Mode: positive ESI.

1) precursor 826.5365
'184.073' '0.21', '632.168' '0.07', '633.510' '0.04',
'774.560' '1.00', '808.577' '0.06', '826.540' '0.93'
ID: Best ion formula, uncertain: C48H77NO8P+. Retention time: 296 s.

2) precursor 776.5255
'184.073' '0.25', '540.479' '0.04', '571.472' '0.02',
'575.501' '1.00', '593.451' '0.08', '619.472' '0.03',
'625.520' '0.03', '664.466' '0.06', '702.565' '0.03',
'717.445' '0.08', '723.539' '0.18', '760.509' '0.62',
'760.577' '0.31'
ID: Best ion formula, uncertain: C44H75NO8P+. This scan alone may not settle the call. Confidence 0.57. Retention time: 320 s.
Assigned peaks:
- 760.509 = C44H73O8P+•
- 717.445 = C41H66O8P+ (C3H9N lost)
- 664.466 = C38H67NO6P+
- 575.501 = C37H67O4+
- 540.479 = C36H62NO2+
- 184.073 = C5H15NO4P+

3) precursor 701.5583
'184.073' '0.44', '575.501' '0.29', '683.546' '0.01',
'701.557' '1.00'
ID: C39H78N2O6P+; most likely C39H77N2O6P as [M+H]+. No structure assigned. Confidence 0.88. Retention time: 325 s.
Assigned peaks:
- 701.557 = precursor
- 184.073 = C5H15NO4P+

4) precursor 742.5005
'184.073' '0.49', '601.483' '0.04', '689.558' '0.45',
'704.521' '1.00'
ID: Best ion formula, uncertain: C40H73NO9P+. Much of the strong signal is not assigned to this ion. Retention time: 328 s.

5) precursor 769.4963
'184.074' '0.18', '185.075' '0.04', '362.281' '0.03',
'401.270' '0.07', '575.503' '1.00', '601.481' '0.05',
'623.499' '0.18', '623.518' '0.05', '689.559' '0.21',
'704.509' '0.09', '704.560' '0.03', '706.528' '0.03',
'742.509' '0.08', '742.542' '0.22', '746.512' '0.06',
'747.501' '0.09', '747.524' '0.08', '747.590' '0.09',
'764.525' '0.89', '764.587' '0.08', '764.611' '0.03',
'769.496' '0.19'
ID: Best ion formula, uncertain: C40H75NaO10P+. Likely class: Glycerophospholipids. Confidence 0.66. Retention time: 328 s.
Assigned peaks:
- 769.496 = precursor
- 401.270 = C25H37O4+
- 184.074 = C9H12O4+•

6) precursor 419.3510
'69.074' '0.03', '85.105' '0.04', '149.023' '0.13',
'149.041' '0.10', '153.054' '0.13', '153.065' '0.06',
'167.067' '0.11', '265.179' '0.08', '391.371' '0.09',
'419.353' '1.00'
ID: Best ion formula, uncertain: C27H47O3+. Retention time: 341 s.

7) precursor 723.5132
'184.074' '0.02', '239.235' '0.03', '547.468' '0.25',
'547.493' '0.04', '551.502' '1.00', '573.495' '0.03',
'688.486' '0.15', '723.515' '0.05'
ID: Best ion formula, uncertain: C38H76O10P+. Retention time: 344 s.
Assigned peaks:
- 723.515 = precursor
- 551.502 = C35H67O4+
- 547.493 = C32H67O6+
- 547.468 = C35H63O4+

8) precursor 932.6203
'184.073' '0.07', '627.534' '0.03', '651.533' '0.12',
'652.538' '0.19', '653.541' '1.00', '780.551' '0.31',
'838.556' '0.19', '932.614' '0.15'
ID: Best ion formula, uncertain: C49H91NO13P+. Confidence 0.72. Retention time: 346 s.
Assigned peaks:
- 932.614 = precursor
- 838.556 = C46H81NO10P+ (C3H10O3 lost)
- 653.541 = C42H71NO4+•
- 652.538 = C35H74NO9+
- 651.533 = C36H76O7P+
- 184.073 = C5H15NO4P+

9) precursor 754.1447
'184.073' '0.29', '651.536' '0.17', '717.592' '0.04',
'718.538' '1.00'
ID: Best ion formula, uncertain: C47H25NNaO8+. Much of the strong signal is not assigned to this ion. Retention time: 347 s.

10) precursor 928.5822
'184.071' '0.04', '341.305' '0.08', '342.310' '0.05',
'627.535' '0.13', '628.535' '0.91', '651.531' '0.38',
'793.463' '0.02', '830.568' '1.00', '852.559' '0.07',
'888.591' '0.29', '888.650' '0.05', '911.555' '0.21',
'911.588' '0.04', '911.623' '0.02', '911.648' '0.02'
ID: Best ion formula, uncertain: C49H87NO13P+. This scan alone may not settle the call. Confidence 0.83. Retention time: 348 s.
Assigned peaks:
- 852.559 = C43H83NO13P+ (C6H4 lost)
- 627.535 = C41H71O4+
- 341.305 = C21H41O3+

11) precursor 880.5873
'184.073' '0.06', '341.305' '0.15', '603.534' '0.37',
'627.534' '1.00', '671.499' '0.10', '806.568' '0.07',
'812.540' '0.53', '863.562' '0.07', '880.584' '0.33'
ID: Best ion formula, uncertain: C45H87NO13P+. Likely class: Glycerophospholipids. This scan alone may not settle the call. Confidence 0.84. Retention time: 351 s.
Assigned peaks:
- 880.584 = precursor
- 863.562 = C45H84O13P+ (NH3 lost)
- 812.540 = C44H79NO10P+ (CH8O3 lost)
- 603.534 = C39H71O4+
- 341.305 = C21H41O3+
- 184.073 = C5H15NO4P+

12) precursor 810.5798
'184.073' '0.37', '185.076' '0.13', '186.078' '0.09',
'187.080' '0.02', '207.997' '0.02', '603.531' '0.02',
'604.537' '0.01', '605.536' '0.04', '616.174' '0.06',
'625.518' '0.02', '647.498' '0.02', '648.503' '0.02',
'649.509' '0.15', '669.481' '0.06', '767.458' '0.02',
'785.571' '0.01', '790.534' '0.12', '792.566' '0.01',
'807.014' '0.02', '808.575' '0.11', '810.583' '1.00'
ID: Best ion formula, uncertain: C49H81NO6P+. Retention time: 355 s.

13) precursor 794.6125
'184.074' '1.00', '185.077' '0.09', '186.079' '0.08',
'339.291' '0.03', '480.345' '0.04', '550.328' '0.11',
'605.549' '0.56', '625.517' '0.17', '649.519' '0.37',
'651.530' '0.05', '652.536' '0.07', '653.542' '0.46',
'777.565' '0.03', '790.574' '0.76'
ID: Best ion formula, uncertain: C45H85N3O6P+. This ion alone may not settle the call. Retention time: 385 s.

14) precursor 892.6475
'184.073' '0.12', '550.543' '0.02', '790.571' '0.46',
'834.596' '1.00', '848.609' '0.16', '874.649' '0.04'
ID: Best ion formula, uncertain: C48H92NO13+. The selected precursor is its M+2 isotope peak. Confidence 0.51. Retention time: 389 s.

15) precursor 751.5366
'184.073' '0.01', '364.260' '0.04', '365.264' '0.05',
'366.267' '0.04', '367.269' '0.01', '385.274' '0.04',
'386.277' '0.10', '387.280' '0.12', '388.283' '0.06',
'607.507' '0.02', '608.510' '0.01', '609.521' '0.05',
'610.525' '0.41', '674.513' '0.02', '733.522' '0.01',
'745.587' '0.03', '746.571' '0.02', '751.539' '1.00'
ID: Tentative formulas, best first: C42H76N2O7P+, score 0.20. Retention time: 395 s.

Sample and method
Organism: Rattus norvegicus
Preparation in this study: Lipid extraction from supraspinatus muscle.
Run details: material: supraspinatus muscle; health: rotator cuff tear; time: 60 days after surgery; setting: left shoulder
Dataset: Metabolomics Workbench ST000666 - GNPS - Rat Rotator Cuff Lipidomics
